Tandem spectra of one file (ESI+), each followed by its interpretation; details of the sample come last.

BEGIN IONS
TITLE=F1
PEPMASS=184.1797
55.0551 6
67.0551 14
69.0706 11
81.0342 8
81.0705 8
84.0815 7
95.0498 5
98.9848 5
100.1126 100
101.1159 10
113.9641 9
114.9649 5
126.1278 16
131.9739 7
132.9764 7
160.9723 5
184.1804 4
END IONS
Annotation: Fragments with one fitting formula: 126.1278 C8H16N+, 100.1126 C6H14N+, 84.0815 C5H10N+, 81.0705 C6H9+, 69.0706 C5H9+, 67.0551 C5H7+. Retention time: 1.8 min.

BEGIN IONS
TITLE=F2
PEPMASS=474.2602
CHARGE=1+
72.0815 6 C4H10N+
100.0763 5 C5H10NO+
123.0443 25 C7H7O2+ from *Cc1ccc(O)c(O)c1
165.0548 25 C9H9O3+ from *C(=O)CCc1ccc(O)c(O)c1
222.1125 100 C12H16NO3+ from *CCCNC(=O)CCc1ccc(O)c(O)c1
236.1281 9 C13H18NO3+ from *CCCCNC(=O)CCc1ccc(O)c(O)c1
474.2599 90 C25H36N3O6+ precursor
END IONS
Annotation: Likely Di-dihydrocaffeoyl spermidine, O=C(CCc1ccc(O)c(O)c1)NCCCCNCCCNC(=O)CCc1ccc(O)c(O)c1 (C25H35N3O6, [M+H]+). Class: Phenols. Retention time: 1.4 min.
Chance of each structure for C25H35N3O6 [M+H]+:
  Di-dihydrocaffeoyl spermidine, O=C(CCc1ccc(O)c(O)c1)NCCCCNCCCNC(=O)CCc1ccc(O)c(O)c1, p=0.82
  NCCCCN(CCCNC(=O)CCc1ccc(O)c(O)c1)C(=O)CCc1ccc(O)c(O)c1, p=0.06
  NCCCNCCCCN(C(=O)CCc1ccc(O)c(O)c1)C(=O)CCc1ccc(O)c(O)c1, p=0.03
  NCCCN(CCCCNC(=O)CCc1ccc(O)c(O)c1)C(=O)CCc1ccc(O)c(O)c1, p=0.03
  not listed, p=0.06

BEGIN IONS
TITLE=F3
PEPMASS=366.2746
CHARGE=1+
100.1124 100 C6H14N+
151.0388 35 C8H7O3+
366.2745 45 C20H36N3O3+ precursor
END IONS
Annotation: C20H36N3O3+; most likely C20H35N3O3 as [M+H]+. No structure assigned. Retention time: 0.5 min.
Chance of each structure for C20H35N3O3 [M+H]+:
  COc1cc(C(=O)N(CCCCN(C)C)CCCCN(C)C)ccc1O (in silico), p=0.20
  not listed, p=0.80

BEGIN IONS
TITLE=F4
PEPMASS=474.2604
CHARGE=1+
72.0816 6 C4H10N+
100.0765 5 C5H10NO+
123.0444 25 C7H7O2+ from *Cc1ccc(O)c(O)c1
165.0549 23 C9H9O3+ from *C(=O)CCc1ccc(O)c(O)c1
222.1126 100 C12H16NO3+ from *CCCNC(=O)CCc1ccc(O)c(O)c1
236.1286 7 C13H18NO3+ from *CCCCNC(=O)CCc1ccc(O)c(O)c1
293.1866 4 C16H25N2O3+
474.2607 85 C25H36N3O6+ precursor
END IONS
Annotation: Likely Di-dihydrocaffeoyl spermidine, O=C(CCc1ccc(O)c(O)c1)NCCCCNCCCNC(=O)CCc1ccc(O)c(O)c1 (C25H35N3O6, [M+H]+). Class: Phenols. Retention time: 1.5 min.
Chance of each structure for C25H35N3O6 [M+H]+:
  Di-dihydrocaffeoyl spermidine, O=C(CCc1ccc(O)c(O)c1)NCCCCNCCCNC(=O)CCc1ccc(O)c(O)c1, p=0.82
  NCCCCN(CCCNC(=O)CCc1ccc(O)c(O)c1)C(=O)CCc1ccc(O)c(O)c1, p=0.06
  NCCCNCCCCN(C(=O)CCc1ccc(O)c(O)c1)C(=O)CCc1ccc(O)c(O)c1, p=0.03
  NCCCN(CCCCNC(=O)CCc1ccc(O)c(O)c1)C(=O)CCc1ccc(O)c(O)c1, p=0.03
  not listed, p=0.06

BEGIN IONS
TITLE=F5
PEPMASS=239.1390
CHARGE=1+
100.0759 4 C5H10NO+
123.0441 26 C7H7O2+ from *Cc1ccc(O)c(O)c1
165.0545 16 C9H9O3+ from *C(=O)CCc1ccc(O)c(O)c1
222.1121 100 C12H16NO3+
239.1385 18 C12H19N2O3+ precursor
END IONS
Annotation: Likely N-(3-aminopropyl)-3-(3,4-dihydroxyphenyl)propanimidic acid, NCCCNC(=O)CCc1ccc(O)c(O)c1 (C12H18N2O3, [M+H]+). Class: Phenols. Retention time: 0.4 min.
Chance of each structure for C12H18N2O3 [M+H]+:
  N-(3-aminopropyl)-3-(3,4-dihydroxyphenyl)propanimidic acid, NCCCNC(=O)CCc1ccc(O)c(O)c1, p=0.72
  not listed, p=0.28

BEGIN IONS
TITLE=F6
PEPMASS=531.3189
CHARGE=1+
100.0762 4 C5H10NO+
112.1125 7 C7H14N+
123.0444 18 C7H7O2+ from *Cc1ccc(O)c(O)c1
165.0548 20 C9H9O3+ from *C(=O)CCc1ccc(O)c(O)c1
222.1126 100 C12H16NO3+ from *CCCNC(=O)CCc1ccc(O)c(O)c1
293.1859 54 C16H25N2O3+ from *CCCCNCCCNC(=O)CCc1ccc(O)c(O)c1
531.3180 62 C28H43N4O6+ precursor
END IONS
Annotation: Likely Kukoamine A, O=C(CCc1ccc(O)c(O)c1)NCCCNCCCCNCCCNC(=O)CCc1ccc(O)c(O)c1 (C28H42N4O6, [M+H]+). Class: Phenols. Retention time: 1.5 min.
Chance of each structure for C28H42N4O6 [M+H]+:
  Kukoamine A, O=C(CCc1ccc(O)c(O)c1)NCCCNCCCCNCCCNC(=O)CCc1ccc(O)c(O)c1, p=0.82
  Kukoamine B, NCCCN(CCCCNCCCNC(=O)CCc1ccc(O)c(O)c1)C(=O)CCc1ccc(O)c(O)c1, p=0.14
  not listed, p=0.04

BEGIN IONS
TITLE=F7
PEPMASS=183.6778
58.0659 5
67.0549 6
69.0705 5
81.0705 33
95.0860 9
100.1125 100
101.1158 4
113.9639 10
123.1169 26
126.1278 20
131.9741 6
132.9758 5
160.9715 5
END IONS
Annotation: No annotation. Retention time: 1.5 min.

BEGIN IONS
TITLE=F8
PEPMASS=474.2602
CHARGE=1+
72.0819 7 C4H10N+
100.0763 5 C5H10NO+
123.0445 28 C7H7O2+ from *Cc1ccc(O)c(O)c1
165.0550 26 C9H9O3+ from *C(=O)CCc1ccc(O)c(O)c1
222.1128 100 C12H16NO3+ from *CCCNC(=O)CCc1ccc(O)c(O)c1
236.1285 10 C13H18NO3+ from *CCCCNC(=O)CCc1ccc(O)c(O)c1
474.2607 93 C25H36N3O6+ precursor
END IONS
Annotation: Likely Di-dihydrocaffeoyl spermidine, O=C(CCc1ccc(O)c(O)c1)NCCCCNCCCNC(=O)CCc1ccc(O)c(O)c1 (C25H35N3O6, [M+H]+). Class: Phenols. Retention time: 1.6 min.
Chance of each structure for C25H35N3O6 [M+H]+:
  Di-dihydrocaffeoyl spermidine, O=C(CCc1ccc(O)c(O)c1)NCCCCNCCCNC(=O)CCc1ccc(O)c(O)c1, p=0.82
  NCCCCN(CCCNC(=O)CCc1ccc(O)c(O)c1)C(=O)CCc1ccc(O)c(O)c1, p=0.06
  NCCCNCCCCN(C(=O)CCc1ccc(O)c(O)c1)C(=O)CCc1ccc(O)c(O)c1, p=0.03
  NCCCN(CCCCNC(=O)CCc1ccc(O)c(O)c1)C(=O)CCc1ccc(O)c(O)c1, p=0.03
  not listed, p=0.06

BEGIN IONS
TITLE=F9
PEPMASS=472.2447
72.0817 16 C4H10N+
112.1125 3 C7H14N+
123.0444 8 C7H7O2+
143.1067 4 C8H15O2+
145.0284 2 C9H5O2+
163.0391 36 C9H7O3+
165.0551 10 C9H9O3+
220.0970 25 C12H14NO3+
222.1125 44 C12H16NO3+
236.1283 4 C13H18NO3+
239.1392 3 C12H19N2O3+
292.9372 3
293.1864 7 C16H25N2O3+
310.2110 10
383.1585 3
425.4170 3
455.2180 3 C25H31N2O6+
472.2445 100 C25H34N3O6+ precursor
END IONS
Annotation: Tentatively O=C(C=Cc1ccc(O)c(O)c1)NCCCCNCCCNC(=O)CCc1ccc(O)c(O)c1 (C25H33N3O6, [M+H]+). Class: Phenols. Retention time: 1.2 min.
Chance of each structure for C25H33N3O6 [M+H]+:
  O=C(C=Cc1ccc(O)c(O)c1)NCCCCNCCCNC(=O)CCc1ccc(O)c(O)c1, p=0.57
  not listed, p=0.43

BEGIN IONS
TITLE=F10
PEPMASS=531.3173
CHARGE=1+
112.1122 6 C7H14N+
123.0440 16 C7H7O2+ from *Cc1ccc(O)c(O)c1
165.0544 18 C9H9O3+ from *C(=O)CCc1ccc(O)c(O)c1
222.1120 100
293.1854 44 C16H25N2O3+ from *CCCCNCCCNC(=O)CCc1ccc(O)c(O)c1
531.3171 60 C28H43N4O6+ precursor
END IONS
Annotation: Likely Kukoamine A, O=C(CCc1ccc(O)c(O)c1)NCCCNCCCCNCCCNC(=O)CCc1ccc(O)c(O)c1 (C28H42N4O6, [M+H]+). Class: Phenols. Retention time: 0.9 min.
Chance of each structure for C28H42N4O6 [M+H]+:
  Kukoamine A, O=C(CCc1ccc(O)c(O)c1)NCCCNCCCCNCCCNC(=O)CCc1ccc(O)c(O)c1, p=0.82
  Kukoamine B, NCCCN(CCCCNCCCNC(=O)CCc1ccc(O)c(O)c1)C(=O)CCc1ccc(O)c(O)c1, p=0.14
  not listed, p=0.04

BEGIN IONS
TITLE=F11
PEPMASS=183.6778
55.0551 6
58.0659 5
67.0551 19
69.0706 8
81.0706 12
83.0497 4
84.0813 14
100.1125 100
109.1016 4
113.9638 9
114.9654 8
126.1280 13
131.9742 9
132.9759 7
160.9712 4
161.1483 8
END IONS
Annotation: Unassigned. Retention time: 1.7 min.

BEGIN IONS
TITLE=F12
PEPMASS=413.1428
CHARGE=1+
59.9035 4
70.0660 14 C4H8N+
72.0817 6 C4H10N+
124.0743 4
150.0914 6 C9H12NO+
163.0390 45 C9H7O3+
314.1200 4
329.1498 20
413.1427 100 C15H21N6O8+ precursor
END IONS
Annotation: Tentatively N6-Threonylcarbamoyladenosine, CC(O)C(NC(=O)Nc1ncnc2c1ncn2C1OC(CO)C(O)C1O)C(=O)O (C15H20N6O8, [M+H]+). Class: Purine nucleosides. A better scan would help confirm this. Retention time: 0.6 min.
Chance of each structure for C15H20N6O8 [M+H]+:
  N6-Threonylcarbamoyladenosine, CC(O)C(NC(=O)Nc1ncnc2c1ncn2C1OC(CO)C(O)C1O)C(=O)O, p=0.64
  not listed, p=0.36

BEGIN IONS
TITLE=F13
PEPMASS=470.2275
66.0455 4
70.0658 12 C4H8N+
72.0814 17 C4H10N+
84.0811 12 C5H10N+
112.1124 8 C7H14N+
145.0279 6
155.1175 5 C8H15N2O+
163.0390 13 C9H7O3+
177.0539 22 C8H7N3O2+•
178.0573 9
180.1591 4
218.0844 5 C15H10N2+•
255.0667 5 C15H11O4+
382.1265 7
384.8876 5
452.2170 10 C25H30N3O5+
453.2015 9 C25H29N2O6+
470.2277 100 C25H32N3O6+ precursor
END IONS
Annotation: C25H32N3O6+; most likely C25H31N3O6 as [M+H]+. No structure assigned. Retention time: 1.0 min.

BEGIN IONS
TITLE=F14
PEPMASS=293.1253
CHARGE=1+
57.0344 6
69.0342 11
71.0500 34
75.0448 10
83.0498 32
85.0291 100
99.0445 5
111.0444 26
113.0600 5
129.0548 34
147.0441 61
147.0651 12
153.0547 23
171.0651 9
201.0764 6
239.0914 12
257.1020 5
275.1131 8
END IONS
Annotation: Ranked ion formulas (unconfirmed): C13H17N4O4+, score 0.74. Top candidate: [M+H]+ of C13H16N4O4. If C13H17N4O4+: main product ions: 275.1131 C13H15N4O3+, 171.0651 C8H11O4+, 153.0547 C8H9O3+, 147.0651 C6H11O4+, 147.0441 C9H7O2+, 129.0548 C6H9O3+, 113.0600 C6H9O2+, 111.0444 C6H7O2+, 99.0445 C5H7O2+, 85.0291 C4H5O2+, 83.0498 C5H7O+, 75.0448 C3H7O2+, 71.0500 C4H7O+, 69.0342 C4H5O+, 57.0344 C3H5O+. Retention time: 1.8 min.

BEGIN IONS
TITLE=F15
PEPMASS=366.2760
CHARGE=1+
100.1127 100 C6H14N+
151.0392 34 C8H7O3+
366.2756 45 C20H36N3O3+ precursor
END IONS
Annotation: C20H36N3O3+; most likely C20H35N3O3 as [M+H]+. No structure assigned. Retention time: 0.6 min.
Chance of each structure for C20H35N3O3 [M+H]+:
  COc1cc(C(=O)N(CCCCN(C)C)CCCCN(C)C)ccc1O (in silico), p=0.20
  not listed, p=0.80

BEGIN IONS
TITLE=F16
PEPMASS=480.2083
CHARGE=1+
69.0344 11 C4H5O+
85.0292 100 C4H5O2+
91.0396 6 C3H7O3+
97.0291 26 C5H5O2+
109.0290 8 C6H5O2+
121.0652 64 C8H9O+
127.0392 30 C6H7O3+
145.0497 48 C6H9O4+
163.0392 12 C9H7O3+
163.0600 14 C6H11O5+
187.0756 20 C12H11O2+
205.0864 20 C12H13O3+
229.0865 8 C14H13O3+
247.0965 11 C14H15O4+
265.1076 12
301.1285 7 C14H21O7+
325.1132 8 C12H21O10+
480.2077 5 C20H34NO12+ precursor
END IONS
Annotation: Tentatively OCC1OC(OCCc2ccc(OC3OC(CO)C(O)C(O)C3O)cc2)C(O)C(O)C1O or a related isomer (C20H30O12, [M+NH4]+). Retention time: 0.7 min.

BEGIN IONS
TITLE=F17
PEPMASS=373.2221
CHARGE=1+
69.0707 11 C5H9+
81.0706 9 C6H9+
83.0864 8 C6H11+
95.0859 30 C7H11+
107.0859 14 C8H11+
109.1015 93 C8H13+
119.0858 44 C9H11+
121.1017 10 C9H13+
123.0804 11 C8H11O+
123.1168 8 C9H15+
133.1011 15 C10H13+
135.1169 100 C10H15+
137.0961 14 C9H13O+
151.1118 8 C10H15O+
151.1489 10 C11H19+
175.1480 45 C13H19+
193.1590 57 C13H21O+
211.1693 63 C13H23O2+
END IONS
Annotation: C19H33O7+; most likely C19H32O7 as [M+H]+. No structure assigned. Class: Fatty Acyls. Retention time: 1.7 min.
Chance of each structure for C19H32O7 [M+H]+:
  CC1=CC(=O)CC(C)(C)C1CCC(C)OC1OC(CO)C(O)C(O)C1O, p=0.12
  not listed, p=0.88

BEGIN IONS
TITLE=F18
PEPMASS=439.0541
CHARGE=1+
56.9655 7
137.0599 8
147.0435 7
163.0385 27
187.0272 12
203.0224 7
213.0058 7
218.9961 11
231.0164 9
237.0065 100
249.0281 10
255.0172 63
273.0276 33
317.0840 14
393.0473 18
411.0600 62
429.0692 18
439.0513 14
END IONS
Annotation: Reads as metal adduct ion. Retention time: 1.1 min.

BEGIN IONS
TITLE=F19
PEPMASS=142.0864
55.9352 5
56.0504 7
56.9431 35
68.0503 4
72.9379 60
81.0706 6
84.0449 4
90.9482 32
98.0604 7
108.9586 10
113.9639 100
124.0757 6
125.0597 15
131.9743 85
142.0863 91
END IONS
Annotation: Best ion formula, uncertain: C7H12NO2+. Much of the strong signal is not assigned to this ion. Retention time: 0.5 min.

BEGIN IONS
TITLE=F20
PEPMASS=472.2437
72.0814 14 C4H10N+
123.0441 16 C7H7O2+
145.0282 3 C9H5O2+
163.0387 47 C9H7O3+
165.0545 13 C9H9O3+
220.0962 15 C12H14NO3+
222.1120 83 C12H16NO3+
234.1113 9
239.1387 4 C12H19N2O3+
293.1847 7
310.2116 11
472.2432 100 C25H34N3O6+ precursor
END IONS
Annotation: Tentatively O=C(C=Cc1ccc(O)c(O)c1)NCCCCNCCCNC(=O)CCc1ccc(O)c(O)c1 (C25H33N3O6, [M+H]+). Class: Phenols. Retention time: 1.1 min.
Chance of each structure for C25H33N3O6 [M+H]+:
  O=C(C=Cc1ccc(O)c(O)c1)NCCCCNCCCNC(=O)CCc1ccc(O)c(O)c1, p=0.57
  not listed, p=0.43

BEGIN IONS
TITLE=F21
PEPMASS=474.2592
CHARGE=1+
72.0816 5 C4H10N+
100.0762 5 C5H10NO+
123.0443 28 C7H7O2+ from *Cc1ccc(O)c(O)c1
165.0547 27 C9H9O3+ from *C(=O)CCc1ccc(O)c(O)c1
222.1125 100 C12H16NO3+ from *CCCNC(=O)CCc1ccc(O)c(O)c1
236.1284 8 C13H18NO3+ from *CCCCNC(=O)CCc1ccc(O)c(O)c1
474.2600 93 C25H36N3O6+ precursor
END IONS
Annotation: Likely Di-dihydrocaffeoyl spermidine, O=C(CCc1ccc(O)c(O)c1)NCCCCNCCCNC(=O)CCc1ccc(O)c(O)c1 (C25H35N3O6, [M+H]+). Class: Phenols. Retention time: 1.2 min.
Chance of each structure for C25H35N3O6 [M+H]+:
  Di-dihydrocaffeoyl spermidine, O=C(CCc1ccc(O)c(O)c1)NCCCCNCCCNC(=O)CCc1ccc(O)c(O)c1, p=0.82
  NCCCCN(CCCNC(=O)CCc1ccc(O)c(O)c1)C(=O)CCc1ccc(O)c(O)c1, p=0.06
  NCCCNCCCCN(C(=O)CCc1ccc(O)c(O)c1)C(=O)CCc1ccc(O)c(O)c1, p=0.03
  NCCCN(CCCCNC(=O)CCc1ccc(O)c(O)c1)C(=O)CCc1ccc(O)c(O)c1, p=0.03
  not listed, p=0.06

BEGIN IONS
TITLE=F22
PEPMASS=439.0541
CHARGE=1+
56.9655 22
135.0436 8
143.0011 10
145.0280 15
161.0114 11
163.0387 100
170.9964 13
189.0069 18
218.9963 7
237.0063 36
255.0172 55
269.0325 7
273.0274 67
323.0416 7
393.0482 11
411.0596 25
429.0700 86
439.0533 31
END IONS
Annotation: Probably not a sample metabolite as such: calcium adduct ion, CaC17H19O11+. Retention time: 0.9 min.

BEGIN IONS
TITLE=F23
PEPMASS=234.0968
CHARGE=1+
55.0551 8 C4H7+
72.0814 93 C4H10N+
89.0236 4 C3H5O3+
98.0240 14 C4H4NO2+
110.0238 14 C5H4NO2+
116.0342 6 C4H6NO3+
118.0864 5 C5H12NO2+
124.0757 10 C7H10NO+
142.0860 21 C7H12NO2+
152.0704 65 C8H10NO2+
170.0809 99 C8H12NO3+
188.0914 100 C8H14NO4+
198.0756 4 C9H12NO4+
216.0861 13 C9H14NO5+
234.0971 4 C9H16NO6+ precursor
END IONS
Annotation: Tentatively CC(C)C(NC(=O)C(O)CC(=O)O)C(=O)O (C9H15NO6, [M+H]+). Class: Carboxylic acids and derivatives. Retention time: 0.8 min.
Chance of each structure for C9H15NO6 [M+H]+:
  CC(C)C(NC(=O)C(O)CC(=O)O)C(=O)O, p=0.56
  CC(C)C(NC(=O)CC(O)C(=O)O)C(=O)O, p=0.15
  not listed, p=0.29

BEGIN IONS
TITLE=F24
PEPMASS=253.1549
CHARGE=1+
72.0816 82 C4H10N+ from *CCCCN
123.0443 55 C7H7O2+ from *Cc1ccc(O)c(O)c1
165.0546 40 C9H9O3+ from *C(=O)CCc1ccc(O)c(O)c1
236.1281 100 C13H18NO3+
253.1546 83 C13H21N2O3+ precursor
END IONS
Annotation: Likely N-(4-aminobutyl)-3-(3,4-dihydroxyphenyl)propanimidic acid, NCCCCNC(=O)CCc1ccc(O)c(O)c1 (C13H20N2O3, [M+H]+). Class: Phenols. Retention time: 0.5 min.
Chance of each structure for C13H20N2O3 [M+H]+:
  N-(4-aminobutyl)-3-(3,4-dihydroxyphenyl)propanimidic acid, NCCCCNC(=O)CCc1ccc(O)c(O)c1, p=0.77
  not listed, p=0.23

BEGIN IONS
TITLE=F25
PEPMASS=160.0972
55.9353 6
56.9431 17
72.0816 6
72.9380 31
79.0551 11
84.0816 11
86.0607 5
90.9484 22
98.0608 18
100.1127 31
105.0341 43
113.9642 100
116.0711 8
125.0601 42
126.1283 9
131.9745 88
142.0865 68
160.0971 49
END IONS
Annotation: Best ion formula, uncertain: C7H14NO3+. Much of the strong signal is not assigned to this ion. Retention time: 0.7 min.

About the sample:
Source: Solanum tuberosum
MS platform: Orbitrap
Study design: Potato tubers of several cultivars, mock-inoculated or inoculated with the fungus Colletotrichum coccodes, were profiled by untargeted LC-HRMS/MS. The study looks for constitutive and induced resistance-related metabolites linked to quantitative resistance to black dot.
Run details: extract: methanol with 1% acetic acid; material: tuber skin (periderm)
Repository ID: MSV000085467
